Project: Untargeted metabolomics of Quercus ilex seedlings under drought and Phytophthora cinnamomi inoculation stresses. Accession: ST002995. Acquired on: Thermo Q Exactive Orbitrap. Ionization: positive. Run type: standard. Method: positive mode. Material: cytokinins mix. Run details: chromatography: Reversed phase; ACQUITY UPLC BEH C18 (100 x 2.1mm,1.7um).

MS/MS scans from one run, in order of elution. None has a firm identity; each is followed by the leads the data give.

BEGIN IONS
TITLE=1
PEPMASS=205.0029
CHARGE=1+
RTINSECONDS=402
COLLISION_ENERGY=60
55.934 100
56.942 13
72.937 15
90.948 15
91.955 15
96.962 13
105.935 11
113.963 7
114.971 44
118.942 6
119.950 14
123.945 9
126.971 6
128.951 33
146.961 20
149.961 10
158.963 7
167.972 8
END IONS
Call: Likely inorganic or metal-containing ion. Confidence 0.80.

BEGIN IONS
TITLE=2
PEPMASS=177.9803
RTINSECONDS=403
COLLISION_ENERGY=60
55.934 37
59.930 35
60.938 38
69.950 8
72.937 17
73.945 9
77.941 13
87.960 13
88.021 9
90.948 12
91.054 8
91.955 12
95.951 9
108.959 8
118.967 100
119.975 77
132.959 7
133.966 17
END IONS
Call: Likely inorganic or metal-containing ion. Confidence 0.80. The spectrum may be mixed.

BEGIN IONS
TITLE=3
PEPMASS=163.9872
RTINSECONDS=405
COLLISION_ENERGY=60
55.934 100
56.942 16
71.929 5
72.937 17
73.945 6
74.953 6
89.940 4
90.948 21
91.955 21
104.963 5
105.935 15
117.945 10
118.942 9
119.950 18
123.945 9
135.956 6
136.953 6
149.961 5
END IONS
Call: Likely inorganic or metal-containing ion. Confidence 0.80. The spectrum may be mixed.

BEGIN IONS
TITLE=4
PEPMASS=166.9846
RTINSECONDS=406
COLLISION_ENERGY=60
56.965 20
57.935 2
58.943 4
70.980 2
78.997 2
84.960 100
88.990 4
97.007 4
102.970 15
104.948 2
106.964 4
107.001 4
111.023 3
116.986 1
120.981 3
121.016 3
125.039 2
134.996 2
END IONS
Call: Likely inorganic or metal-containing ion. Confidence 0.80. The spectrum may be mixed.

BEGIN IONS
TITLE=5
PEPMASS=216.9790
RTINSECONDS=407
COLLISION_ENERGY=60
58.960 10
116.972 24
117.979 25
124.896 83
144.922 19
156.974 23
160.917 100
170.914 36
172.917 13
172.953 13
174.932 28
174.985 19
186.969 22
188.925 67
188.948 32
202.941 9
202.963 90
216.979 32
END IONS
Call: Likely inorganic or metal-containing ion. Confidence 0.80.

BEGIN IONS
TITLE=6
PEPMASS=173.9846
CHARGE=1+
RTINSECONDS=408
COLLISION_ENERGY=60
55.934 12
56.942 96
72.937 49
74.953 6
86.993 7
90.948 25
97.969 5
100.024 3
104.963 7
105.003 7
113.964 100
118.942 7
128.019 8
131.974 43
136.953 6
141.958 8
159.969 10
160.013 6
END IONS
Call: Likely inorganic or metal-containing ion. Confidence 0.80.

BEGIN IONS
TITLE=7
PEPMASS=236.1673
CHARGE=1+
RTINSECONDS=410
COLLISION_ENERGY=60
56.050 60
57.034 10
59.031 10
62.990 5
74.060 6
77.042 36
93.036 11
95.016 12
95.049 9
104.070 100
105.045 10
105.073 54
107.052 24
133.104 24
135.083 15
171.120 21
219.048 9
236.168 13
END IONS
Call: Formula candidates: C11H26NO2S+ (89% of fragment height). Top candidate: [M+H]+ of C11H25NO2S. If C11H26NO2S+: assigned ions: 171.120 C10H19S+, 135.083 C6H15OS+, 133.104 C7H17S+, 107.052 C4H11OS+, 105.073 C5H13S+, 104.070 C4H10NO2+, 95.049 C6H7O+, 95.016 C2H7O2S+, 93.036 C3H9OS+, 77.042 C3H9S+, 74.060 C3H8NO+, 62.990 CH3OS+, 57.034 C3H5O+, 56.050 C3H6N+.

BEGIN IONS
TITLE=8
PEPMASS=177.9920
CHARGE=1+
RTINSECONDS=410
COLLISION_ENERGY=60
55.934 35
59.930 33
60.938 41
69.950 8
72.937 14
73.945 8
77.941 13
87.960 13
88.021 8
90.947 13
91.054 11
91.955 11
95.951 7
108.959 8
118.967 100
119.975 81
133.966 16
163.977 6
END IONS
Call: Likely inorganic or metal-containing ion. Confidence 0.80.

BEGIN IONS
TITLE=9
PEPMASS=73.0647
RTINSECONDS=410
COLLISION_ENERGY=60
53.039 6
55.054 100 C4H7+
58.041 11
58.289 1
73.065 69 C4H9O+ precursor
END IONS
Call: Ion C4H9O+, likely [M+H]+ of C4H8O; structure open. Confidence 0.95.
Chance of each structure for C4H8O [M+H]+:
  Butanone, CCC(C)=O: 0.30
  2-methylpropanal, CC(C)C=O: 0.11
  something else: 0.59

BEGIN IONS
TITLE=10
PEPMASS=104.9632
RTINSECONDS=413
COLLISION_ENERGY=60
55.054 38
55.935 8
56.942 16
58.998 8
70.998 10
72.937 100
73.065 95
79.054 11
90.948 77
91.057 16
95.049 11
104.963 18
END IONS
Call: Likely iron adduct ion: FeCH5O2+. Confidence 0.97.

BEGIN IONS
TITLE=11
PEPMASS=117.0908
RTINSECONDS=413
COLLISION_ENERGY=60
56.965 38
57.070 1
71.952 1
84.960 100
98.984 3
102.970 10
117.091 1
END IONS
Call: Best ion formula, uncertain: C6H13O2+. Much of the strong signal is not assigned to this ion. The spectrum may be mixed.

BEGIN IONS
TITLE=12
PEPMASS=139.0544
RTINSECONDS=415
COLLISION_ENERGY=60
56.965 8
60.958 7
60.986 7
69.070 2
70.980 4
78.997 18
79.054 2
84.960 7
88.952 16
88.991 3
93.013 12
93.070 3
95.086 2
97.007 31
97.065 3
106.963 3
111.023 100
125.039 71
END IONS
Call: Mass differences fit C2H4 to 111.023, C3H6 to 97.007, C2H6O to 93.013.

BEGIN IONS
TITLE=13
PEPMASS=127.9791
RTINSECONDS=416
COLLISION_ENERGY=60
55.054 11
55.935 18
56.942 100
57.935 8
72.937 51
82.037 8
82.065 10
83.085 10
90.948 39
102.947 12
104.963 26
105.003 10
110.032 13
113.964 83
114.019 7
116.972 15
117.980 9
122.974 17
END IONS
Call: Unassigned.

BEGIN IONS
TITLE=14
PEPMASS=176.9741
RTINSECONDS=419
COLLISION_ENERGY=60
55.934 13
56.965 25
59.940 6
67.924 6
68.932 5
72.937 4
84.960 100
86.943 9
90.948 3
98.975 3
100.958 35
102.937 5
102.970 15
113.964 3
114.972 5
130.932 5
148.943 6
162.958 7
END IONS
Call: Likely inorganic or metal-containing ion. Confidence 0.80. The spectrum may be mixed.

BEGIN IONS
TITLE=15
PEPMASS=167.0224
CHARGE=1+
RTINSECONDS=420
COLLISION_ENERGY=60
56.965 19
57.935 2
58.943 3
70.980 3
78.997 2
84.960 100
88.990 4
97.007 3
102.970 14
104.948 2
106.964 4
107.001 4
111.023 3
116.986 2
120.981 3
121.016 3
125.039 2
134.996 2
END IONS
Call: Likely inorganic or metal-containing ion. Confidence 0.80. The spectrum may be mixed.

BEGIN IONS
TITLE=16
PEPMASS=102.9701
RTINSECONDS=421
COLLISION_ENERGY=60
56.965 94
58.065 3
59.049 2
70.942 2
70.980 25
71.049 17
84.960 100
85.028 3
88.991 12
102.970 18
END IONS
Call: Likely calcium adduct ion: CaCH3O3+. Confidence 0.91. The spectrum may be mixed.

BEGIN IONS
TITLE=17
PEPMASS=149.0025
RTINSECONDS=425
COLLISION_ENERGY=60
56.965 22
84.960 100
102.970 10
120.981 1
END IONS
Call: Likely inorganic or metal-containing ion. Confidence 0.80. The spectrum may be mixed.

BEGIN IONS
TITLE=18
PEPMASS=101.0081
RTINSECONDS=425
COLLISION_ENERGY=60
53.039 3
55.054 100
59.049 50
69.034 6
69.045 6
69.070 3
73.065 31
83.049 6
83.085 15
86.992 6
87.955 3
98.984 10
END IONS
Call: No confident match or formula. The spectrum may be mixed.

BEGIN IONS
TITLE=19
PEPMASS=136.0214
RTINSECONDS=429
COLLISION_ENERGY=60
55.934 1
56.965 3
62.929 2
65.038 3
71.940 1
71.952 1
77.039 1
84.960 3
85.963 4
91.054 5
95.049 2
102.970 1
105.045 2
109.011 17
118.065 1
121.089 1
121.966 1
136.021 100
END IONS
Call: Ion formula C7H6NS+; adduct and structure open.

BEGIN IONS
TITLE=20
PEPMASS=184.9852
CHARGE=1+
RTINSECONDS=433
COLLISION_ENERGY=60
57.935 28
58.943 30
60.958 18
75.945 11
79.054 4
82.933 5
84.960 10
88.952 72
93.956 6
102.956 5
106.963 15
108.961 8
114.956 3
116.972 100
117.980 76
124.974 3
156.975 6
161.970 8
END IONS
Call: Likely inorganic or metal-containing ion. Confidence 0.65. The spectrum may be mixed.

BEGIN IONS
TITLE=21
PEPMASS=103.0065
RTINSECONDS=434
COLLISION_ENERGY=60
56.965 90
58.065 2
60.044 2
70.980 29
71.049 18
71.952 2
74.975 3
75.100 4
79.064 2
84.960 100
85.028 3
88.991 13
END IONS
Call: Likely inorganic or metal-containing ion. Confidence 0.80. The spectrum may be mixed.

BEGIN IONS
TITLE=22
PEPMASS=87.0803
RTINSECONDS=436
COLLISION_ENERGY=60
53.002 5
55.018 2
55.054 12 C4H7+
57.070 5 C4H9+
58.961 2
59.049 6 C3H7O+
67.054 3
69.033 2
69.070 100 C5H9+
70.065 2
81.926 2
84.083 2
87.080 35 C5H11O+ precursor
END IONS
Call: Ion C5H11O+, likely [M+H]+ of C5H10O; structure open. This scan alone may not settle the call. Confidence 0.92.
Chance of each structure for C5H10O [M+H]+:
  Cyclopentanol, OC1CCCC1: 0.23
  2-Methyltetrahydrofuran, CC1CCCO1: 0.05
  Isoprenol, C=C(C)CCO: 0.04
  Tetrahydropyran, C1CCOCC1: 0.03
  something else: 0.65

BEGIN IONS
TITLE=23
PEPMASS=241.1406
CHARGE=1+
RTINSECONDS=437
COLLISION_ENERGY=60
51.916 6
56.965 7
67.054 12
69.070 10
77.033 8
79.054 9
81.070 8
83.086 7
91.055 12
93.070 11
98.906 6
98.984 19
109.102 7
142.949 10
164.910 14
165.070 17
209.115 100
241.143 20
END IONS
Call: Mass differences fit CH4O to 209.115. Formula candidates: C11H22NaO4+ (48% of fragment height).

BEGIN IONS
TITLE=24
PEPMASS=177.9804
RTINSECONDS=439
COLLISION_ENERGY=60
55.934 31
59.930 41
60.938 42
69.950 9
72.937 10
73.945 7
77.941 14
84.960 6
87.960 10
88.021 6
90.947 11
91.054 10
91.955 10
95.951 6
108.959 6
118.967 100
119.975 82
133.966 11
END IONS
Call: Likely inorganic or metal-containing ion. Confidence 0.80. The spectrum may be mixed.

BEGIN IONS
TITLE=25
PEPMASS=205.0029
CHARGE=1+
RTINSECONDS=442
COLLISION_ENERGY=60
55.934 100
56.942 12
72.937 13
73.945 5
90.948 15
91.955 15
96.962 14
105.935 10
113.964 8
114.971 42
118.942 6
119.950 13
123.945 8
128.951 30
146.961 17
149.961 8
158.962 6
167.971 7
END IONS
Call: Likely inorganic or metal-containing ion. Confidence 0.80.
